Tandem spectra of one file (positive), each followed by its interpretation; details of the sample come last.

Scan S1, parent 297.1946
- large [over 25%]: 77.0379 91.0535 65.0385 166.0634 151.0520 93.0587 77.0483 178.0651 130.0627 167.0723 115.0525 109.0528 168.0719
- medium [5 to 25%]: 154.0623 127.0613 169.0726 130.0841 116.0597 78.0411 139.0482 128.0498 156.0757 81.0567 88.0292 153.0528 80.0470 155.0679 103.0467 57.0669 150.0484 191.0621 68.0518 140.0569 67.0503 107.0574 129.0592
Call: Best ion formula, uncertain: C19H25N2O+. This scan alone may not settle the call. Much of the strong signal is not assigned to this ion. Retention 105 s.

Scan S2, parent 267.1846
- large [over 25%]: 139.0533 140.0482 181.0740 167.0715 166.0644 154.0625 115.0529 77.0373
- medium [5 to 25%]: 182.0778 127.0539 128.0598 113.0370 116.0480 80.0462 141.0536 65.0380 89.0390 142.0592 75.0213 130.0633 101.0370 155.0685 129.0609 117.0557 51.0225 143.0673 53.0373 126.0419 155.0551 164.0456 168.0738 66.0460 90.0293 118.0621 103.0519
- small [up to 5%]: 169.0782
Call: Likely calcium adduct ion: CaC14H29NO+. Estimated probability 0.55. Retention 105 s.

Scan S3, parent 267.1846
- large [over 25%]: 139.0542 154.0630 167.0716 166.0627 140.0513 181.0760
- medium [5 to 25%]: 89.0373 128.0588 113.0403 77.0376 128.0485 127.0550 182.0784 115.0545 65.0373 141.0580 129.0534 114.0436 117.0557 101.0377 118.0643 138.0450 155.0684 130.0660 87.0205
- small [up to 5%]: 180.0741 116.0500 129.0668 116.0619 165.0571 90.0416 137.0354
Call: Likely calcium adduct ion: CaC14H29NO+. Estimated probability 0.55. Retention 106 s.

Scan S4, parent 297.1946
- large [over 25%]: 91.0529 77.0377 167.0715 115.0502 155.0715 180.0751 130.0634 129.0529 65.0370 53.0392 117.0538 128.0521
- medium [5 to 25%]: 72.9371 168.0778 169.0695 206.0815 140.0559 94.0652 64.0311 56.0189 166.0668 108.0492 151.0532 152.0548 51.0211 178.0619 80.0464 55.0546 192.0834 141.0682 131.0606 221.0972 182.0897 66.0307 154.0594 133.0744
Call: Best ion formula, uncertain: C19H25N2O+. Estimated probability 0.60. Retention 106 s.
Annotated peaks: 51.0211 C4H3+; 53.0392 C4H5+; 55.0546 C4H7+; 65.0370 C5H5+; 77.0377 C6H5+; 91.0529 C7H7+; 94.0652 C6H8N+; 130.0634 C9H8N+; 131.0606 C8H7N2+; 133.0744 C8H9N2+; 141.0682 C11H9+; 151.0532 C12H7+

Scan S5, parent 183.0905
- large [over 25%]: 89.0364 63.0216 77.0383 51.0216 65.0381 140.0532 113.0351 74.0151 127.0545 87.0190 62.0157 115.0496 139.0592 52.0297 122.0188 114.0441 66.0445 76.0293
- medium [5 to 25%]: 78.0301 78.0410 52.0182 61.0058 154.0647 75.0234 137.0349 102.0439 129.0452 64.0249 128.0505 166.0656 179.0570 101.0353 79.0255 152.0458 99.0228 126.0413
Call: Likely formula C12H10N2 ([M+H]+, ion C12H11N2+). This scan alone may not settle the call. Estimated probability 0.92. Retention 106 s.
Possible structures for C12H10N2 [M+H]+ (probability): 5,10-dihydrophenazine, c1ccc2c(c1)Nc1ccccc1N2 (0.07); 9H-carbazol-3-amine, Nc1ccc2[nH]c3ccccc3c2c1 (0.05); something else (0.88)
Annotated peaks: 51.0216 C4H3+; 52.0182 C3H2N+; 63.0216 C5H3+; 65.0381 C5H5+; 77.0383 C6H5+; 127.0545 C10H7+ (loss of C2H4N2); 128.0505 C9H6N+ (loss of C3H5N); 129.0452 C8H5N2+ (loss of C4H6); 154.0647 C11H8N+ (loss of CH3N); 166.0656 C12H8N+ (loss of NH3)

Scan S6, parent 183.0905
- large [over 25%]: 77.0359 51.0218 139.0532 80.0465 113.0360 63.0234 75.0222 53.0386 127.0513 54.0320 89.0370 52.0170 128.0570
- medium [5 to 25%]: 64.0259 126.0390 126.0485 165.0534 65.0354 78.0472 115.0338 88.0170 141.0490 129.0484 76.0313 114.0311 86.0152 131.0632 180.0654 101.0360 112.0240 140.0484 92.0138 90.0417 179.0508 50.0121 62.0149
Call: Composition C12H11N2+; not identified further. This scan alone may not settle the call. Much of the strong signal is not assigned to this ion. Retention 107 s.

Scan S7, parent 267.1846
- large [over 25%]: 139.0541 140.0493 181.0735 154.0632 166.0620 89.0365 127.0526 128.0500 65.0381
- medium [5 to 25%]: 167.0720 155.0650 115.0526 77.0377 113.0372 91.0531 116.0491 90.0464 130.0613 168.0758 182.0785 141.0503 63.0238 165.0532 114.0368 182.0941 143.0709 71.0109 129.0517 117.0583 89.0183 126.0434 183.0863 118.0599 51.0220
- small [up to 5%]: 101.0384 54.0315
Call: Likely calcium adduct ion: CaC14H29NO+. Estimated probability 0.55. Retention 107 s.

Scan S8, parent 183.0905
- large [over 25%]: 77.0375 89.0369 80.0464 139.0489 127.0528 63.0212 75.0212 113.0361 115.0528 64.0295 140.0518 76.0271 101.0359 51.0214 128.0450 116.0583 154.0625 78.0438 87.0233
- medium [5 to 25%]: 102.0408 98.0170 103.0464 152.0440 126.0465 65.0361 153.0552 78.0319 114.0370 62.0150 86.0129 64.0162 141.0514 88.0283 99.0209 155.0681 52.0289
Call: Likely formula C12H10N2 ([M+H]+, ion C12H11N2+). This scan alone may not settle the call. Estimated probability 0.92. Retention 107 s.
Possible structures for C12H10N2 [M+H]+ (probability): 5,10-dihydrophenazine, c1ccc2c(c1)Nc1ccccc1N2 (0.20); something else (0.80)
Annotated peaks: 51.0214 C4H3+; 63.0212 C5H3+; 77.0375 C6H5+; 78.0319 C5H4N+; 89.0369 C7H5+ (loss of C5H6N2); 115.0528 C9H7+ (loss of C3H4N2); 127.0528 C10H7+ (loss of C2H4N2)

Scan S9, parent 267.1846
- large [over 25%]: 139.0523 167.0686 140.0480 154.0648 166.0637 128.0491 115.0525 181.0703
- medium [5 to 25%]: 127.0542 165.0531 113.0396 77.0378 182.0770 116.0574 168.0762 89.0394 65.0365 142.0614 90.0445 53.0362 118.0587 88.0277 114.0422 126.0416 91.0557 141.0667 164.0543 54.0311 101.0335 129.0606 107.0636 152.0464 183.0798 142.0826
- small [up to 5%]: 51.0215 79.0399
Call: Likely calcium adduct ion: CaC14H29NO+. Estimated probability 0.55. Retention 108 s.

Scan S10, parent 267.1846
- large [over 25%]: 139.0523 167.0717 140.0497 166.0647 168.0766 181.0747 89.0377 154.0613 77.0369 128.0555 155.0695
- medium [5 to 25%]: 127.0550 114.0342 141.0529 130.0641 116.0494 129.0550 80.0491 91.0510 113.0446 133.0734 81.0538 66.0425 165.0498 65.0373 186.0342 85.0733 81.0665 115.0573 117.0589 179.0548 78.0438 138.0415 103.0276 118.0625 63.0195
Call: Likely calcium adduct ion: CaC14H29NO+. Estimated probability 0.55. Retention 108 s.

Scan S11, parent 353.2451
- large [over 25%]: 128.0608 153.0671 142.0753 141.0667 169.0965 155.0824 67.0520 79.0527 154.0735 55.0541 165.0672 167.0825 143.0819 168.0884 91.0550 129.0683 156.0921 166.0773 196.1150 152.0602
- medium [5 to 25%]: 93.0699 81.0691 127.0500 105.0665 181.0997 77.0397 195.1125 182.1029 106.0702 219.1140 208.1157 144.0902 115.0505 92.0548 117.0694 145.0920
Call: Composition C24H33O2+; not identified further. This scan alone may not settle the call. Much of the strong signal is not assigned to this ion. Retention 109 s.

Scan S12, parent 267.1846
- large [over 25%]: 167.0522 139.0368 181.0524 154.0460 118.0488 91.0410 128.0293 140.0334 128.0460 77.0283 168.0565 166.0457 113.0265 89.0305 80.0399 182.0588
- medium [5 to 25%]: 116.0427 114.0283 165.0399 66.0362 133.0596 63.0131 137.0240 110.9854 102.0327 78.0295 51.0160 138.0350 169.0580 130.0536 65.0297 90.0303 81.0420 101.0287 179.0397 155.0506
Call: Best ion formula, uncertain: C18H23N2+. This scan alone may not settle the call. Much of the strong signal is not assigned to this ion. Retention 109 s.

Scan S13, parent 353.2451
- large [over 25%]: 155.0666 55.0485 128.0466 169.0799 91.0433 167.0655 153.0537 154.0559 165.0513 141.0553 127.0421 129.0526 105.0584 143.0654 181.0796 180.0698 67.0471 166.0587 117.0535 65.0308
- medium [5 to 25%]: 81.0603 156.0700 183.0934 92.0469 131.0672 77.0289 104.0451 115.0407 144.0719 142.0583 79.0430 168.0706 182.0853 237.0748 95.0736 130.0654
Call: Best ion formula, uncertain: C24H33O2+. This scan alone may not settle the call. Much of the strong signal is not assigned to this ion. Retention 109 s.

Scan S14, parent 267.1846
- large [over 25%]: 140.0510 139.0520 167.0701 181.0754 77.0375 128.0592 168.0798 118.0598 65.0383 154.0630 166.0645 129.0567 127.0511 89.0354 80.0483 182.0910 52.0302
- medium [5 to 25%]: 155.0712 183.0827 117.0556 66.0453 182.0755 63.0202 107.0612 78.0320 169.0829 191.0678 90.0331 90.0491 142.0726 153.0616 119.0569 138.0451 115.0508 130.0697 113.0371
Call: Likely calcium adduct ion: CaC14H29NO+. Estimated probability 0.55. Retention 110 s.

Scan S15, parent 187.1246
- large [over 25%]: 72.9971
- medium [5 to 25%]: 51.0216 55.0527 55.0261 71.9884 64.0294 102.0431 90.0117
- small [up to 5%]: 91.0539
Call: Likely formula C9H18N2S ([M+H]+, ion C9H19N2S+). This scan alone may not settle the call. Estimated probability 0.84. Retention 111 s.
Annotated peaks: 51.0216 C4H3+; 55.0527 C4H7+; 71.9884 C2H2NS+; 91.0539 C7H7+ (loss of C2H12N2S)

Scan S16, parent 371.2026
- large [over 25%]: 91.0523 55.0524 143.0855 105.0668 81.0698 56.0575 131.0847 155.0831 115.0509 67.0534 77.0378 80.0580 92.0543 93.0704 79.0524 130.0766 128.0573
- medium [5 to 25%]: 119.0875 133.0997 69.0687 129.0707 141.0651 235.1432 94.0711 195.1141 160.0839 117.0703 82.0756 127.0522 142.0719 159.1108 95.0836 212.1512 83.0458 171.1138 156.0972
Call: Low-mass fragments fit 143.0855 C11H11+, 117.0703 C9H9+, 93.0704 C7H9+, 81.0698 C6H9+, 69.0687 C5H9+. Candidate ion formulas, none certain: C17H32NaO7+ 0.08. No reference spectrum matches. Retention 113 s.

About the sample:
Organism: Antarctic bacteria
Acquired on: Agilent QTOF
Preparation in this study: In situ ethyl acetate extraction of 7-day cultures at 15 °C, dried, resuspended in methanol; 1 µL on Zorbax C8 RRHD column, water/acetonitrile gradient, Agilent QTOF MS/MS at 20 eV.
Study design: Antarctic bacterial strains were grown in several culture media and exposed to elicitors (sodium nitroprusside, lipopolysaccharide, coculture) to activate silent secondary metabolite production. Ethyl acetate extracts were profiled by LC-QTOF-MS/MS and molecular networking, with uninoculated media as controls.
Medium: CGA
Title: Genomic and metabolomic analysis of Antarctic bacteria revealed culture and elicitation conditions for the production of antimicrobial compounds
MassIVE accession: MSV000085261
